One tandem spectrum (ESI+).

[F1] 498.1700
(110.0714 : 1) = C5H8N3+
(127.0868 : 5) = C6H11N2O+
(129.1025 : 7)
(136.0760 : 2) = C8H10NO+
(155.0818 : 8) = C7H11N2O2+
(169.1337 : 1) = C9H17N2O+
(187.1080 : 12) = C8H15N2O3+
(188.1114 : 2)
(212.1031 : 1) = C9H14N3O3+
(226.1189 : 2) = C10H16N3O3+
(244.1295 : 10) = C10H18N3O4+
(245.1331 : 2)
(254.1505 : 2) = C12H20N3O3+
(283.1770 : 2) = C15H25NO4+•
(297.1931 : 2)
(298.0907 : 1) = C11H17NNaO7+
(311.1717 : 3)
(323.1222 : 7) = C13H20N2NaO6+
(325.1875 : 1)
(351.1168 : 10) = C14H20N2NaO7+
(369.1276 : 19) = C14H22N2NaO8+
(498.1703 : 100) = C19H29N3NaO11+ (precursor)
Result: Tentatively (anNAM)-Ae, CC(=O)NC1C2OCC(O2)C(O)C1OC(C)C(=O)NC(C)C(=O)NC(CCC(=O)O)C(=O)O or a related isomer (C19H29N3O11, [M+Na]+). This ion alone may not settle the call. Estimated probability 0.54. Observed at 1.3 min.

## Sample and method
Organism or sample type: Paraburkholderia sp. GV073
Mass spectrometer: Q Exactive
Preparation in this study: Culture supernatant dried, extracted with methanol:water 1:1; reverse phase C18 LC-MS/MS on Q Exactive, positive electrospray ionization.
Run details: strain: Paraburkholderia sp. GV073; method: C18 reverse phase, positive mode, Q Exactive; extract: methanol-water (1:1); material: culture supernatant; medium: R2A
Study: Populus trees 153 microbial isolates
